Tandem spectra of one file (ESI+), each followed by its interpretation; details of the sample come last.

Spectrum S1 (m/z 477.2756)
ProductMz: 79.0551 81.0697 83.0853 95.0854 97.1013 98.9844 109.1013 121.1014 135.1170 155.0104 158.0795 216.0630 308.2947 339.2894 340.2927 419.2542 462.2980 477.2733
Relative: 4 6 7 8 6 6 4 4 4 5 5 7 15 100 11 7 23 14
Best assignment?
Small ions: 97.1013 C7H13+, 95.0854 C7H11+, 83.0853 C6H11+, 81.0697 C6H9+. No formula scored well. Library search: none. Elutes at 13.0 min.

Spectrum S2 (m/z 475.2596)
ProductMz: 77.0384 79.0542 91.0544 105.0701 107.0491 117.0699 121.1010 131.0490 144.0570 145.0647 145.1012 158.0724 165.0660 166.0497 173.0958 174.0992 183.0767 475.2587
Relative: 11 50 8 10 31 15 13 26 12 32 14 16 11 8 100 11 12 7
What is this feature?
Ranked ion formulas (unconfirmed): C29H35N2O4+ (score 0.60, explains 100%). The first would be C29H34N2O4 as [M+H]+. If C29H35N2O4+: main product ions: 183.0767 C8H11N2O3+, 173.0958 C12H13O+, 166.0497 C8H8NO3+, 165.0660 C8H9N2O2+, 145.1012 C11H13+, 145.0647 C10H9O+, 131.0490 C9H7O+, 121.1010 C9H13+, 117.0699 C9H9+, 107.0491 C7H7O+, 105.0701 C8H9+, 91.0544 C7H7+, 79.0542 C6H7+, 77.0384 C6H5+. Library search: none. Elutes at 14.5 min.

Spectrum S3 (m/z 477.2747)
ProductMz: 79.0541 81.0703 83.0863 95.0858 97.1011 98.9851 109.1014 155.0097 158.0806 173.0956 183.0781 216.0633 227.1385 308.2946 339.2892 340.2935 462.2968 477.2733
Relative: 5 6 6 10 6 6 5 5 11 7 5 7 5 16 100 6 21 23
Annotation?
Tentative composition C29H37N2O4+. This ion alone may not settle the call. Elutes at 12.9 min.

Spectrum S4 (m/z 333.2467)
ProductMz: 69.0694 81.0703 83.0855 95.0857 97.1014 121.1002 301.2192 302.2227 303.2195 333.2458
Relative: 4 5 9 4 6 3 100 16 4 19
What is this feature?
Ranked ion formulas (unconfirmed): C18H37O3S+ (score 0.50, explains 77%). The first would be C18H36O3S as [M+H]+. If C18H37O3S+: fragments: 301.2192 C17H33O2S+, 97.1014 C7H13+, 95.0857 C7H11+, 83.0855 C6H11+, 81.0703 C6H9+, 69.0694 C5H9+. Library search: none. Elutes at 13.8 min.

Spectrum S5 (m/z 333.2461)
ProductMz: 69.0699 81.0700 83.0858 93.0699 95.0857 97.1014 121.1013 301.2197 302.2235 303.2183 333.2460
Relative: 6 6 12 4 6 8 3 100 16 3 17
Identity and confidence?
Precursor loses CH4O to 301.2197. Ranked ion formulas (unconfirmed): C18H37O3S+ (score 0.55, explains 85%). The first would be C18H36O3S as [M+H]+. If C18H37O3S+: fragment formulas: 301.2197 C17H33O2S+, 97.1014 C7H13+, 95.0857 C7H11+, 83.0858 C6H11+, 81.0700 C6H9+, 69.0699 C5H9+. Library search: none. Elutes at 13.6 min.

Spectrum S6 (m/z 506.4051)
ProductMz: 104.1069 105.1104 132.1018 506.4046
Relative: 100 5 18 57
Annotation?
Small ions: 104.1069 C5H14NO+. Possible markers: 104.1069 (choline). Ranked ion formulas (unconfirmed): C27H56NO7+ (score 0.82, explains 79%). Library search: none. Elutes at 13.3 min.

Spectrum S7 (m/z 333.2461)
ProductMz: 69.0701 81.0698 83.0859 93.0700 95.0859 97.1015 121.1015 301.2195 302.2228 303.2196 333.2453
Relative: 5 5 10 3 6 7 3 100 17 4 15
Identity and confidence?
Precursor loses CH4O to 301.2195. Ranked ion formulas (unconfirmed): C18H37O3S+ (score 0.88, explains 83%). The first would be C18H36O3S as [M+H]+. If C18H37O3S+: peaks explained: 301.2195 C17H33O2S+, 97.1015 C7H13+, 95.0859 C7H11+, 83.0859 C6H11+, 81.0698 C6H9+, 69.0701 C5H9+. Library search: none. Elutes at 13.8 min.

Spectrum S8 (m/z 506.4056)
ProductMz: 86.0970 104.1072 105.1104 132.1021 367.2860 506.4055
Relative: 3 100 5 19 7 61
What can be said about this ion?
Small ions: 132.1021 C6H14NO2+, 104.1072 C5H14NO+. Possible markers: 104.1072 (choline). Ranked ion formulas (unconfirmed): C27H56NO7+ (score 0.70, explains 77%). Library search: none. Elutes at 13.3 min.

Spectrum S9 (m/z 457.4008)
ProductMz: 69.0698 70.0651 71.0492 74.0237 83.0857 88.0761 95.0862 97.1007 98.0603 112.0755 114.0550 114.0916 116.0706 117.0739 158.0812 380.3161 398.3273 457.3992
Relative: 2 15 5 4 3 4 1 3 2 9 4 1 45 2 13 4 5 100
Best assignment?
Precursor loses C3H9N to 398.3273. Ranked ion formulas (unconfirmed): C26H53N2O4+ (score 0.50, explains 97%). The first would be C26H52N2O4 as [M+H]+. If C26H53N2O4+: main product ions: 398.3273 C23H44NO4+, 380.3161 C23H42NO3+, 158.0812 C7H12NO3+, 116.0706 C5H10NO2+, 114.0550 C5H8NO2+, 112.0755 C6H10NO+, 97.1007 C7H13+, 88.0761 C4H10NO+, 83.0857 C6H11+, 74.0237 C2H4NO2+, 71.0492 C4H7O+, 70.0651 C4H8N+. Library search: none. Elutes at 13.0 min.

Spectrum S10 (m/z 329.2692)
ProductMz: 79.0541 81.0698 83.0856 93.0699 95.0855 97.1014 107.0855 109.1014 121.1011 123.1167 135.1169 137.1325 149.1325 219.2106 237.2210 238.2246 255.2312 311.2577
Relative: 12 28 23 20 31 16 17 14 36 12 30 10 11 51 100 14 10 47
annotation: [C6H7+] [C6H9+] [C6H11+] [C7H9+] [C7H11+] [C7H13+] [C8H11+] [C8H13+] [C9H13+] [C9H15+] [C10H15+] [C10H17+] [C11H17+] [C16H27+] [C16H29O+] - [C16H31O2+] [C19H35O3+]
What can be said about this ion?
Probably MG 16:1, C19H36O4, as [M+H]+. (p = 0.77). Elutes at 14.5 min.

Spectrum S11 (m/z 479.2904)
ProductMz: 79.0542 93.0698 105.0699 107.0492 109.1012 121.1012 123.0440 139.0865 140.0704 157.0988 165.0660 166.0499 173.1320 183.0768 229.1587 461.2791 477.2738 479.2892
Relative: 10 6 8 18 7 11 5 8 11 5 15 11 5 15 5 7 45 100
annotation: [C6H7+] [C7H9+] [C8H9+] [C7H7O+] [C8H13+] [C9H13+] [C7H7O2+] [C7H11N2O+] [C7H10NO2+] - [C8H9N2O2+] [C8H8NO3+] [C13H17+] [C8H11N2O3+] [C16H21O+] [C29H37N2O3+] - [C29H39N2O4+ precursor]
Annotation?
Ion C29H39N2O4+, likely [M+H]+ of C29H38N2O4; structure open. (p = 0.99). Elutes at 14.5 min.
Candidates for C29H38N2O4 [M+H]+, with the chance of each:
- Ikarugamycin, CCC1C(C)CC2C1C=CC1C3CC=CC(=O)NCCCC4NC(=O)C(=C(O)C=CC3CC12)C4=O: 0.46
- pactamide C, CCC1CC2CC3C=CC=CC(=O)NCCCC4NC(=O)C(=C4O)C(=O)C=CC=CCC3C2C1C: 0.09
- other: 0.45

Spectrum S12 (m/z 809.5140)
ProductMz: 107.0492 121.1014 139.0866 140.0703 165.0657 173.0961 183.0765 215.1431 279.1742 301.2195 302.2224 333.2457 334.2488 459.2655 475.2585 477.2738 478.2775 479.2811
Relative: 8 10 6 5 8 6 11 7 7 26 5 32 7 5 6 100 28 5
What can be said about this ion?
Small ions: 139.0866 C7H11N2O+, 121.1014 C9H13+, 107.0492 C7H7O+. No formula scored well. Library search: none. Elutes at 13.6 min.

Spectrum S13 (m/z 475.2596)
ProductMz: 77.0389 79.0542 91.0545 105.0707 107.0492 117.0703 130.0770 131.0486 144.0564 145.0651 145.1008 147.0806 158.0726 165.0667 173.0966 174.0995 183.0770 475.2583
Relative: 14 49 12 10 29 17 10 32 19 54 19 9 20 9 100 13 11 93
annotation: [C6H5+] [C6H7+] [C7H7+] [C8H9+] [C7H7O+] [C9H9+] - [C9H7O+] [C10H8O+•] [C10H9O+] [C11H13+] [C10H11O+] [C11H10O+•] [C8H9N2O2+] [C12H13O+] - [C8H11N2O3+] [C29H35N2O4+ precursor]
Which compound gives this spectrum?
Tentative composition C29H35N2O4+. This ion alone may not settle the call. (p = 0.70). Elutes at 13.3 min.

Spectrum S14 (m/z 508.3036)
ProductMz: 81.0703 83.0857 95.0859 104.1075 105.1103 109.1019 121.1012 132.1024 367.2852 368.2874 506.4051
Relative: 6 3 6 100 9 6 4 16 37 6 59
annotation: [C6H9+] - [C7H11+] [C5H14NO+] - [C8H13+] [C9H13+] [C6H14NO2+] [C22H39O4+] - -
What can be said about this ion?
Probably PE 19:1, C24H46NO8P, as [M+H]+. (p = 0.74). Elutes at 13.2 min.

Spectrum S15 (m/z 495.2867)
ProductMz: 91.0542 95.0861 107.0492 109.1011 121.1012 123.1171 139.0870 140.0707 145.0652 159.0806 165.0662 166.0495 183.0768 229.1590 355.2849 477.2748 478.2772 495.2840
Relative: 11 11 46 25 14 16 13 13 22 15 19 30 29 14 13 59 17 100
annotation: [C7H7+] [C7H11+] [C7H7O+] [C8H13+] [C9H13+] [C9H15+] [C7H11N2O+] [C7H10NO2+] [C10H9O+] [C11H11O+] [C8H9N2O2+] [C8H8NO3+] [C8H11N2O3+] [C16H21O+] - [C29H37N2O4+] - [C29H39N2O5+ precursor]
Which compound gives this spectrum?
Ion C29H39N2O5+, likely [M+H]+ of C29H38N2O5; structure open. (p = 0.88). Elutes at 13.2 min.
Candidates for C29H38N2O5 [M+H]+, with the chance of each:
- Ikarugamycin epoxide, CCC1C(C)CC2C3CC4C=CC(O)=C5C(=O)NC(CCCNC(=O)C=CCC4C3C3OC3C12)C5=O: 0.20
- 10-epi-xanthobaccin C, CCC1CC2CC3C4CC=CC(=O)NCCCC5NC(=O)C(=C(O)C=CC4CC(=O)C3C2C1C)C5=O: 0.03
- other: 0.77

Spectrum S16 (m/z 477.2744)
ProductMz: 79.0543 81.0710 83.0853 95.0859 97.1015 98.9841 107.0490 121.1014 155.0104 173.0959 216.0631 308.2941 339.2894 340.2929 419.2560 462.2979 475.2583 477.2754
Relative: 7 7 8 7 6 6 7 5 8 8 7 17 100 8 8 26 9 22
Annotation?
Tentative composition C29H37N2O4+. This ion alone may not settle the call. Elutes at 13.0 min.

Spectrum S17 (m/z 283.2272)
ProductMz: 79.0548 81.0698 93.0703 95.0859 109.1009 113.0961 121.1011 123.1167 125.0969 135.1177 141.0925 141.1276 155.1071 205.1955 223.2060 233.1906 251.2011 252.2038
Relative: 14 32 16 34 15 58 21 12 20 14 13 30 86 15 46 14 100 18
annotation: [C6H7+] [C6H9+] [C7H9+] [C7H11+] [C8H13+] [C7H13O+] [C9H13+] [C9H15+] [C8H13O+] [C10H15+] - [C9H17O+] [C9H15O2+] [C15H25+] [C15H27O+] [C16H25O+] [C16H27O2+] -
Annotation?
A weak lead: FA 16:2;O methyl ester, C17H30O3, [M+H]+. (p = 0.58). Elutes at 14.3 min.

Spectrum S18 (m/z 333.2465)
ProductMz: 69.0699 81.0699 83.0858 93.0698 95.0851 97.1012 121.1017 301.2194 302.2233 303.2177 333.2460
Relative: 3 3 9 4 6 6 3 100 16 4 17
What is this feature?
Precursor loses CH4O to 301.2194. Ranked ion formulas (unconfirmed): C18H37O3S+ (score 0.74, explains 84%). The first would be C18H36O3S as [M+H]+. If C18H37O3S+: main product ions: 301.2194 C17H33O2S+, 97.1012 C7H13+, 95.0851 C7H11+, 83.0858 C6H11+. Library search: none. Elutes at 13.5 min.

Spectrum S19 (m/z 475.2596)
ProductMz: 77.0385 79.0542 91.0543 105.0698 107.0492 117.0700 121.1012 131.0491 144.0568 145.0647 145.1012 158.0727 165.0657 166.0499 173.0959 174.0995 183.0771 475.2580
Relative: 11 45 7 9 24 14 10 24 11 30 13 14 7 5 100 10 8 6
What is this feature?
Ranked ion formulas (unconfirmed): C29H35N2O4+ (score 0.60, explains 100%). The first would be C29H34N2O4 as [M+H]+. If C29H35N2O4+: fragments: 183.0771 C8H11N2O3+, 173.0959 C12H13O+, 166.0499 C8H8NO3+, 165.0657 C8H9N2O2+, 145.1012 C11H13+, 145.0647 C10H9O+, 131.0491 C9H7O+, 121.1012 C9H13+, 117.0700 C9H9+, 107.0492 C7H7O+, 105.0698 C8H9+, 91.0543 C7H7+, 79.0542 C6H7+, 77.0385 C6H5+. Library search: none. Elutes at 14.5 min.

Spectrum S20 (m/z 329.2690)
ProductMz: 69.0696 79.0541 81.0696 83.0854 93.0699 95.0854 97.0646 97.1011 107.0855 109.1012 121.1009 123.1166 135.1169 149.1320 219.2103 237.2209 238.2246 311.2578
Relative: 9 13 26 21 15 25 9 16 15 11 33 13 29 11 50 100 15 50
annotation: [C5H9+] [C6H7+] [C6H9+] [C6H11+] [C7H9+] [C7H11+] [C6H9O+] [C7H13+] [C8H11+] [C8H13+] [C9H13+] [C9H15+] [C10H15+] [C11H17+] [C16H27+] [C16H29O+] - [C19H35O3+]
Which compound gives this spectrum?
Probably MG 16:1, C19H36O4, as [M+H]+. (p = 0.77). Elutes at 14.5 min.

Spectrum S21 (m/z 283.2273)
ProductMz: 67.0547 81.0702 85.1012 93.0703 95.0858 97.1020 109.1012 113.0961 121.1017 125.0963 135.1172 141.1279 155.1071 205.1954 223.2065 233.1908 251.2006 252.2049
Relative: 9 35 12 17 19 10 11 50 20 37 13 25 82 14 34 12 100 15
annotation: [C5H7+] [C6H9+] [C6H13+] [C7H9+] [C7H11+] [C7H13+] [C8H13+] [C7H13O+] [C9H13+] [C8H13O+] [C10H15+] [C9H17O+] [C9H15O2+] [C15H25+] [C15H27O+] [C16H25O+] [C16H27O2+] -
Identity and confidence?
A weak lead: FA 16:2;O methyl ester, C17H30O3, [M+H]+. (p = 0.59). Elutes at 14.3 min.

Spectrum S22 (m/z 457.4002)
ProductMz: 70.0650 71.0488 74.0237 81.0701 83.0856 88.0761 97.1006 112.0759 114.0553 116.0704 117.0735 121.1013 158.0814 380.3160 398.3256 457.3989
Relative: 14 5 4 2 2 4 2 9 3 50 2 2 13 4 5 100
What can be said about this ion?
Ranked ion formulas (unconfirmed): C26H53N2O4+ (score 0.74, explains 96%). The first would be C26H52N2O4 as [M+H]+. If C26H53N2O4+: main product ions: 398.3256 C23H44NO4+, 380.3160 C23H42NO3+, 158.0814 C7H12NO3+, 116.0704 C5H10NO2+, 114.0553 C5H8NO2+, 112.0759 C6H10NO+, 97.1006 C7H13+, 88.0761 C4H10NO+, 83.0856 C6H11+, 74.0237 C2H4NO2+, 71.0488 C4H7O+, 70.0650 C4H8N+. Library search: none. Elutes at 12.9 min.

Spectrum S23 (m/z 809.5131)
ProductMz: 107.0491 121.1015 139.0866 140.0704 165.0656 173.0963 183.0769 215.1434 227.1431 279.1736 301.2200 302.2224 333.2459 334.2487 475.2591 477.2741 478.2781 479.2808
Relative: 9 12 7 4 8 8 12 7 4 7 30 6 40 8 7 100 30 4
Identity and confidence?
Small ions: 139.0866 C7H11N2O+, 121.1015 C9H13+, 107.0491 C7H7O+. No formula scored well. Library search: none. Elutes at 13.6 min.

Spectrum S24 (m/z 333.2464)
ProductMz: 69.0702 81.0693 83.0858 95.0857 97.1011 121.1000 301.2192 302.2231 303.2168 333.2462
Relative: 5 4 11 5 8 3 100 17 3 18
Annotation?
Precursor loses CH4O to 301.2192. Ranked ion formulas (unconfirmed): C18H37O3S+ (score 0.74, explains 74%). The first would be C18H36O3S as [M+H]+. If C18H37O3S+: fragment formulas: 301.2192 C17H33O2S+, 97.1011 C7H13+, 95.0857 C7H11+, 83.0858 C6H11+, 81.0693 C6H9+, 69.0702 C5H9+. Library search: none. Elutes at 13.8 min.

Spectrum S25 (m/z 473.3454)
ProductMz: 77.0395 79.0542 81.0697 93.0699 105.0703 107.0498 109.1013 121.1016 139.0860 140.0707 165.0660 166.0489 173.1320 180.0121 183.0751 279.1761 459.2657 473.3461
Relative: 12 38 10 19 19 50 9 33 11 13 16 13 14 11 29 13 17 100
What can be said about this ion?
Small ions: 173.1320 C13H17+, 140.0707 C7H10NO2+, 121.1016 C9H13+, 109.1013 C8H13+, 107.0498 C7H7O+, 105.0703 C8H9+, 93.0699 C7H9+, 81.0697 C6H9+, 79.0542 C6H7+. No formula scored well. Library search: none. Elutes at 14.2 min.

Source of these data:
Organism: Pseudoalteromonas
Mass spectrometer: impact II
Sample metadata: material: bacterial culture from coral isolate; extract: dried (lyophilized) material
Tags: microbeMAAST, Burkholderia, Virbrio
